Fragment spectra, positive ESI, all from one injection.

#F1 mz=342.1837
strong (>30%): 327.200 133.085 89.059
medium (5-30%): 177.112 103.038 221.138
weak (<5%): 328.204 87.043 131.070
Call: Reads as magnesium adduct ion (MgC18H28N3S+). RT 2.4 min.

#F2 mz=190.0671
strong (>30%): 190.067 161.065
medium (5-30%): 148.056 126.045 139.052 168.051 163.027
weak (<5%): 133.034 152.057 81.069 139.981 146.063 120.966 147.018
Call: Losses from the precursor: C2H2O to 148.056. Formula: undetermined. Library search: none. RT 2.4 min.

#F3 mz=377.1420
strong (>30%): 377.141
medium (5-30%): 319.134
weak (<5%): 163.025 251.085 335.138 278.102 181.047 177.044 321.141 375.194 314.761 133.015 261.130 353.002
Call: Tentative composition C14H26NaO10+. A better scan would help confirm this. RT 2.4 min.

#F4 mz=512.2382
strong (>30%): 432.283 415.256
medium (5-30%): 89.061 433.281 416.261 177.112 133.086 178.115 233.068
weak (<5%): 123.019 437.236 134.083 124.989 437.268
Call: Losses from the precursor: SO3 to 432.283. Low-mass fragments fit 133.086 C6H13O3+. Formula: undetermined. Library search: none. RT 2.4 min.

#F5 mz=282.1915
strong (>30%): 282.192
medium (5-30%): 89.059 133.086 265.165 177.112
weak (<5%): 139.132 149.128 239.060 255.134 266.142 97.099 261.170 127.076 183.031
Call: Losses from the precursor: NH3 to 265.165. Tentative composition C12H28NO6+. RT 2.4 min.

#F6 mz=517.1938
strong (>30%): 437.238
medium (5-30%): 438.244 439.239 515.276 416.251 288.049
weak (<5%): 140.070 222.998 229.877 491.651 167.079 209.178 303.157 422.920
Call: Losses from the precursor: SO3 to 437.238. Tentative composition C18H38NaO13S+. This ion alone may not settle the call. RT 2.4 min.

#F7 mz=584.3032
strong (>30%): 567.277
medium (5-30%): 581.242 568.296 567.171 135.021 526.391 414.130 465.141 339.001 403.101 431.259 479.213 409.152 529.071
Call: Losses from the precursor: NH3 to 567.277. Formula: undetermined. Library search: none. RT 2.5 min.

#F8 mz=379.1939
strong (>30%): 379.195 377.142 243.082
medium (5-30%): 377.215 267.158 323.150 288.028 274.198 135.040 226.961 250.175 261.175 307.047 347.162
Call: Tentative composition C15H32NaO9+. This ion alone may not settle the call. RT 2.5 min.

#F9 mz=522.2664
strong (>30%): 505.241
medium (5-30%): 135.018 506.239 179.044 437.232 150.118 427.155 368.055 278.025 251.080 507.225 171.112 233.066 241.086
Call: Losses from the precursor: NH3 to 505.241. Formula candidates: C22H40N3O11+ 0.53. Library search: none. RT 2.5 min.

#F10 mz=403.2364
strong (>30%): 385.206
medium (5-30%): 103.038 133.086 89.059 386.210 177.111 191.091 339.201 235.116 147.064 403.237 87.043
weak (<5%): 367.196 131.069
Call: Reads as magnesium adduct ion (MgC14H36N4O6Na+). RT 2.5 min.

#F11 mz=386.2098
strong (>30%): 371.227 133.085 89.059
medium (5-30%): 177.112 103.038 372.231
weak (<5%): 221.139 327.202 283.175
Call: Reads as magnesium adduct ion (MgC13H34N2O9+). A better scan would help confirm this. RT 2.5 min.

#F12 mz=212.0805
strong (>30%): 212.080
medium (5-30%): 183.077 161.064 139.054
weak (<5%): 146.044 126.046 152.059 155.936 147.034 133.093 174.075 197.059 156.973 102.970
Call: Tentative composition C12H10N3O+. A better scan would help confirm this. RT 2.5 min.

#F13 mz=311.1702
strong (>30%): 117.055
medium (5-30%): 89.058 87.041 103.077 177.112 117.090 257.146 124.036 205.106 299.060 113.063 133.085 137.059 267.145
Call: Likely formula C13H26O8 ([M+H]+, ion C13H27O8+). RT 2.5 min.
Ranked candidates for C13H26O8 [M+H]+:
0.13 O=C(O)CCOCCOCCOCCOCCOCCO
0.08 COC(=O)COCCOCCOCCOCCOCCO
0.04 COCCOCCCOC(=O)OCCOCCOCCO
0.75 something else

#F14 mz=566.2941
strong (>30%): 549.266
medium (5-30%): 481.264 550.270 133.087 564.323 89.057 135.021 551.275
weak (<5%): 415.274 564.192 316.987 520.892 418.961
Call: Losses from the precursor: NH3 to 549.266. Tentative composition C29H44NO10+. This ion alone may not settle the call. RT 2.6 min.

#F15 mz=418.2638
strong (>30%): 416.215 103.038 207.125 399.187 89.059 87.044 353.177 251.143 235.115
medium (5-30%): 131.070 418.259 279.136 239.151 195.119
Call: Low-mass fragments fit 103.038 C4H7O3+, 89.059 C4H9O2+, 87.044 C4H7O2+. Often a marker: 89.059 (polyethylene glycol unit); isomers are possible. Formula: undetermined. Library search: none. RT 2.6 min.

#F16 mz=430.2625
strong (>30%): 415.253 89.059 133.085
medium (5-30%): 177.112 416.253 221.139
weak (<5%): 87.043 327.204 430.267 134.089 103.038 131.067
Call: Low-mass fragments fit 89.059 C4H9O2+. Often a marker: 89.059 (polyethylene glycol unit); isomers are possible. Formula candidates: C22H40NO5S+ 0.45. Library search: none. RT 2.6 min.

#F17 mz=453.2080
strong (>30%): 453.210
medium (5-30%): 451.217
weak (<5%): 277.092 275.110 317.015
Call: Tentative composition C18H38KO10+. This ion alone may not settle the call. RT 2.6 min.

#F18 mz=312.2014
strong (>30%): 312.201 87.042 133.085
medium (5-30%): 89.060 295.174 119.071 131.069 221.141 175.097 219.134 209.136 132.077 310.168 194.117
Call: Losses from the precursor: NH3 to 295.174. Tentative composition C13H30NO7+. A better scan would help confirm this. RT 2.6 min.

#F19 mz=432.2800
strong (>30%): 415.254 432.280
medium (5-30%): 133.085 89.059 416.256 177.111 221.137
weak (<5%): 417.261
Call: Losses from the precursor: NH3 to 415.254. Likely Nonaethylene glycol, OCCOCCOCCOCCOCCOCCOCCOCCOCCO (C18H38O10, [M+NH4]+). Likely class: Organooxygen compounds. RT 2.6 min.
Ranked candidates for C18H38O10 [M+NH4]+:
0.87 Nonaethylene glycol, OCCOCCOCCOCCOCCOCCOCCOCCOCCO
0.13 something else

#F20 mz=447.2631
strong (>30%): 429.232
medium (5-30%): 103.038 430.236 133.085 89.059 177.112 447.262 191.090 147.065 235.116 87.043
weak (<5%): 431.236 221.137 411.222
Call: Low-mass fragments fit 103.038 C4H7O3+, 89.059 C4H9O2+. Formula: undetermined. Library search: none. RT 2.7 min.

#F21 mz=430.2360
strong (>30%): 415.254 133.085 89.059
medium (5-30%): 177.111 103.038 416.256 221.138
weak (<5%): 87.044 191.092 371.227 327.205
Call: Low-mass fragments fit 103.038 C4H7O3+, 89.059 C4H9O2+. Often a marker: 89.059 (polyethylene glycol unit); isomers are possible. Formula: undetermined. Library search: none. RT 2.7 min.

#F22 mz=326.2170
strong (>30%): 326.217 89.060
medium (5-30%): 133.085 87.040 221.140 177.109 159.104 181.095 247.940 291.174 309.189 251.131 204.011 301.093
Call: Losses from the precursor: NH3 to 309.189. Tentative composition C14H32NO7+. A better scan would help confirm this. RT 2.7 min.

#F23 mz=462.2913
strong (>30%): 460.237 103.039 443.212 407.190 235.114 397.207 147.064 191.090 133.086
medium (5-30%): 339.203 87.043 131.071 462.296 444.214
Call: Tentative composition C19H44NO11+. A better scan would help confirm this. Some main peaks are unassigned, so the spectrum may be mixed. RT 2.7 min.

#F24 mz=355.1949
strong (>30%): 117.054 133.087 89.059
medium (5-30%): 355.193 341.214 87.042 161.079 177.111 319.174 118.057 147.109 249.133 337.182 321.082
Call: Losses from the precursor: 2 H2O to 319.174. Tentative composition C15H31O9+. RT 2.7 min.
Ranked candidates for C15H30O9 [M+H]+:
0.29 O=C(O)CCOCCOCCOCCOCCOCCOCCO
0.05 COC(=O)COCCOCCOCCOCCOCCOCCO
0.03 COCC(=O)OCCOCCOCCOCCOCCOCCO
0.63 something else

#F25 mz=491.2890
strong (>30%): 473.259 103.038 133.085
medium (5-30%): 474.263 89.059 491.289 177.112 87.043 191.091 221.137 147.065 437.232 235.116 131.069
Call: Tentative composition C28H44O5P+. This spectrum alone may not be enough to confirm it. RT 2.7 min.

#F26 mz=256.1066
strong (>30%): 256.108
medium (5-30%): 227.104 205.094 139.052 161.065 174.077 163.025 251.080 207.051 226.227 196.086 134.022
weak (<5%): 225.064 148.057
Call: Losses from the precursor: CH5N to 225.064, C2H4O2 to 196.086. Formula: undetermined. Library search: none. RT 2.7 min.

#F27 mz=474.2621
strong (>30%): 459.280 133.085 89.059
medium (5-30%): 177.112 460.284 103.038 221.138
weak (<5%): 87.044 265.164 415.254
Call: Low-mass fragments fit 103.038 C4H7O3+, 89.059 C4H9O2+. Often a marker: 89.059 (polyethylene glycol unit); isomers are possible. Formula: undetermined. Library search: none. RT 2.8 min.

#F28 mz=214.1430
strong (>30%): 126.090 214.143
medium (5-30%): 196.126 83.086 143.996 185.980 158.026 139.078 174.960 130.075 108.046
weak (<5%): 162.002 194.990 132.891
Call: Ion formula C11H20NO3+; adduct and structure open. A better scan would help confirm this. RT 2.8 min.

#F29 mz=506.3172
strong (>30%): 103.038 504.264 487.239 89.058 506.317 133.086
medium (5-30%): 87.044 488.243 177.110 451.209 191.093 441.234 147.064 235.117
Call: Likely formula C21H44O12 ([M+NH4]+, ion C21H48NO12+). Some main peaks are unassigned, so the spectrum may be mixed. RT 2.8 min.

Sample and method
Sample origin: Homo sapiens
Mass spectrometer: maXis impact HD
Sample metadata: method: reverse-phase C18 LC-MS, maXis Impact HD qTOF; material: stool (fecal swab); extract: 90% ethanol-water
Dataset: American Gut Phase 1 - Metabolomics
Tags: human, stool, fecal, metabolome
